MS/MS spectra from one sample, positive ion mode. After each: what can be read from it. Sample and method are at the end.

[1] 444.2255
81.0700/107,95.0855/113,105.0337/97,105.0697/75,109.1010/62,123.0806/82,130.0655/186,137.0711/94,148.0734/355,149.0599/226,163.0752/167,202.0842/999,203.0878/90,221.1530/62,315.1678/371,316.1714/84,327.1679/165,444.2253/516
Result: Ion formula probably C25H31N3NaO3+. This scan alone may not settle the call. Elutes at 255 s.
Fragment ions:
444.2253: C25H31N3NaO3+ (precursor)
327.1679: C17H24N2NaO3+ (C8H7N lost)
315.1678: C16H24N2NaO3+ (C9H7N lost)
221.1530: C14H21O2+
202.0842: C10H13NNaO2+
163.0752: C10H11O2+
149.0599: C9H9O2+
148.0734: C7H11NNaO+
137.0711: C7H9N2O+
130.0655: C9H8N+
123.0806: C8H11O+
109.1010: C8H13+
105.0697: C8H9+
105.0337: C7H5O+
95.0855: C7H11+
81.0700: C6H9+

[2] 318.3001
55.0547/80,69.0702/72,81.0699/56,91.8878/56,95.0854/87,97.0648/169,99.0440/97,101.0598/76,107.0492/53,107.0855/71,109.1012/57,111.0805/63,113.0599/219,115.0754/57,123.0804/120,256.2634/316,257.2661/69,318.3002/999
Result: Ion formula probably C18H40NO3+. Elutes at 256 s.
Fragment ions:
318.3002: C18H40NO3+ (precursor)
256.2634: C16H34NO+ (C2H6O2 lost)
123.0804: C8H11O+ (C10H29NO2 lost)
115.0754: C6H11O2+
113.0599: C6H9O2+
111.0805: C7H11O+
109.1012: C8H13+
107.0855: C8H11+
101.0598: C5H9O2+
99.0440: C5H7O2+
97.0648: C6H9O+
95.0854: C7H11+
81.0699: C6H9+
69.0702: C5H9+
55.0547: C4H7+

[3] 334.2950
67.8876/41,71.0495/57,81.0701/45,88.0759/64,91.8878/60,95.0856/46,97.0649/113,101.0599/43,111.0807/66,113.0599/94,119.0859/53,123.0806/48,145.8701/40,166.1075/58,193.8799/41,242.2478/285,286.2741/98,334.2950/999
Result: Ion formula probably C18H40NO4+. Elutes at 257 s.
Fragment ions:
334.2950: C18H40NO4+ (precursor)
286.2741: C17H36NO2+ (CH4O2 lost)
242.2478: C15H32NO+ (C3H8O3 lost)
166.1075: C6H16NO4+ (C12H24 lost)
123.0806: C8H11O+
119.0859: C9H11+
113.0599: C6H9O2+
111.0807: C7H11O+
101.0599: C5H9O2+
97.0649: C6H9O+
95.0856: C7H11+
88.0759: C4H10NO+
81.0701: C6H9+
71.0495: C4H7O+

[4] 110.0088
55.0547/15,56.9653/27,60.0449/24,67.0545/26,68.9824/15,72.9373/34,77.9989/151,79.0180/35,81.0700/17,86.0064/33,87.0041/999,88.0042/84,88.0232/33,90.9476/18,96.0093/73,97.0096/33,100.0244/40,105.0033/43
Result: Reads as magnesium adduct ion (MgC3H4NO2+). Elutes at 251 s.

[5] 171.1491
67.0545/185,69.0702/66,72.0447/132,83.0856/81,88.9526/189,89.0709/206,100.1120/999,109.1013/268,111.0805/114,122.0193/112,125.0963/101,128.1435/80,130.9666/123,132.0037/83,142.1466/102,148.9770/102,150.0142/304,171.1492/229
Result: Ion C9H19N2O+, likely [M+H]+ of C9H18N2O; structure open. Elutes at 250 s.
Fragment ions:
171.1492: C9H19N2O+ (precursor)
128.1435: C8H18N+ (HNCO lost)
125.0963: C8H13O+ (CH6N2 lost)
111.0805: C7H11O+ (C2H8N2 lost)
109.1013: C8H13+ (CH6N2O lost)
100.1120: C6H14N+ (C3H5NO lost)
89.0709: C3H9N2O+ (C6H10 lost)
83.0856: C6H11+ (C3H8N2O lost)
72.0447: C3H6NO+ (C6H13N lost)
69.0702: C5H9+ (C4H10N2O lost)
67.0545: C5H7+ (C4H12N2O lost)

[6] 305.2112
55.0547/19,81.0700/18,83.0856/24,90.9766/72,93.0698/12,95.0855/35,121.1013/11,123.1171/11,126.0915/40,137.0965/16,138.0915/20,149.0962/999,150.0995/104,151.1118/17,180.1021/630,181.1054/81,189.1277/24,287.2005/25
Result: Ion C19H29O3+, likely [M+H]+ of C19H28O3; structure open. This scan alone may not settle the call. Elutes at 253 s.
Candidates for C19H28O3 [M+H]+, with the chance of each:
Cc1cc(C)c2c(c1C)OC(C)(CCCC(C)C(=O)O)CC2 (in silico): 14%
not listed: 86%
Fragment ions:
149.0962: C10H13O+ (C9H16O2 lost)

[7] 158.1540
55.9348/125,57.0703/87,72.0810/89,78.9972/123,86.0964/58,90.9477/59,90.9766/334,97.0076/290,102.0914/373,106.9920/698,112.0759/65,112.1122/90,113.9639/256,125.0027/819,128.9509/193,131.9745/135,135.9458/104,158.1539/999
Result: Composition C9H20NO+; not identified further. Some main peaks are unassigned, so the spectrum may be mixed. Elutes at 256 s.

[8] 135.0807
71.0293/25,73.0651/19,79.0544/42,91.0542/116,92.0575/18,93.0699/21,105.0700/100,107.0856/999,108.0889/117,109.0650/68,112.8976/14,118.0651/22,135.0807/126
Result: Ion C9H11O+, likely [M+H]+ of C9H10O; structure open. Likely class: Benzene and substituted derivatives. Elutes at 252 s.
Candidates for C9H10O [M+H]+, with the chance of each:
3,4-Dimethylbenzaldehyde, Cc1ccc(C=O)cc1C: 15%
2,4-Dimethylbenzaldehyde, Cc1ccc(C=O)c(C)c1: 7%
3,5-Dimethylbenzaldehyde, Cc1cc(C)cc(C=O)c1: 4%
not listed: 74%
Fragment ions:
135.0807: C9H11O+ (precursor)
109.0650: C7H9O+ (C2H2 lost)
107.0856: C8H11+ (CO lost)
105.0700: C8H9+ (CH2O lost)
91.0542: C7H7+ (C2H4O lost)
79.0544: C6H7+ (C3H4O lost)

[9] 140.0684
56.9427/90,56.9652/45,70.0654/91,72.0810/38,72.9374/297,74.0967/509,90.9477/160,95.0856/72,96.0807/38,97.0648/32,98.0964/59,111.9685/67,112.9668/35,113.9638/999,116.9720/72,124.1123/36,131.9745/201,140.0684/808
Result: Ion formula probably C5H11NNaO2+. The call may need more than this one scan. Some main peaks are unassigned, so the spectrum may be mixed. Elutes at 252 s.

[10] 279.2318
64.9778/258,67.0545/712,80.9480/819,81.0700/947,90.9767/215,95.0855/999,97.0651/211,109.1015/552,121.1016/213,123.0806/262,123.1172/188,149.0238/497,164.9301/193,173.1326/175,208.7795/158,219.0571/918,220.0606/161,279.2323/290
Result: Ion C18H31O2+, likely [M+H]+ of C18H30O2; structure open. Elutes at 257 s.

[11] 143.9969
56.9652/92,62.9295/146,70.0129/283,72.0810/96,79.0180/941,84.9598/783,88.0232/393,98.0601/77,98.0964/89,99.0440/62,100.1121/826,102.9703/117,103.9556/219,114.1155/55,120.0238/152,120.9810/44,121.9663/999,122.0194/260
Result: By mass alone: 79.0180 C5H3O+. No formula scored well. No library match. Elutes at 252 s.

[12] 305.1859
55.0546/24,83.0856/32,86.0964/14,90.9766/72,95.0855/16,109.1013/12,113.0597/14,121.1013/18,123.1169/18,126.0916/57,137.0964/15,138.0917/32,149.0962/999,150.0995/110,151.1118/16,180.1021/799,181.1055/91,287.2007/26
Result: Ion formula probably C17H25N2O3+. This ion alone may not settle the call. Elutes at 254 s.
Fragment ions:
180.1021: C10H14NO2+ (C7H11NO lost)
149.0962: C10H13O+ (C7H12N2O2 lost)
126.0916: C7H12NO+ (C10H13NO2 lost)

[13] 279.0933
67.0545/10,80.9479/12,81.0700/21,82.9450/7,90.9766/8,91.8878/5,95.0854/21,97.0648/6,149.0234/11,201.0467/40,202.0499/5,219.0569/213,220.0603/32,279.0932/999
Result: Ion formula probably C18H16OP+. Elutes at 251 s.

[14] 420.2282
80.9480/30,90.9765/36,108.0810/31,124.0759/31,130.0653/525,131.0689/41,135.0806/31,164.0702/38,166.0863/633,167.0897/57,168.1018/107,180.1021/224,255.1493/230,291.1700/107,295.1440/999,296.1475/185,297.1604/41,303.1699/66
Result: Ion formula probably C25H30N3O3+. Elutes at 251 s.
Fragment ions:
303.1699: C17H23N2O3+ (C8H7N lost)
297.1604: C18H21N2O2+ (C7H9NO lost)
295.1440: C18H19N2O2+ (C7H11NO lost)
291.1700: C16H23N2O3+ (C9H7N lost)
255.1493: C16H19N2O+ (C9H11NO2 lost)
180.1021: C10H14NO2+
168.1018: C9H14NO2+
166.0863: C9H12NO2+
130.0653: C9H8N+

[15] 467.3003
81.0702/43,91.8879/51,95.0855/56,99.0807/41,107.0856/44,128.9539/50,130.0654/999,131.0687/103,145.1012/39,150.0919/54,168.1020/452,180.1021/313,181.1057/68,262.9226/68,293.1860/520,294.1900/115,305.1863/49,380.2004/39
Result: Ion formula probably C26H43O7+. This ion alone may not settle the call. Some main peaks are unassigned, so the spectrum may be mixed. Elutes at 257 s.
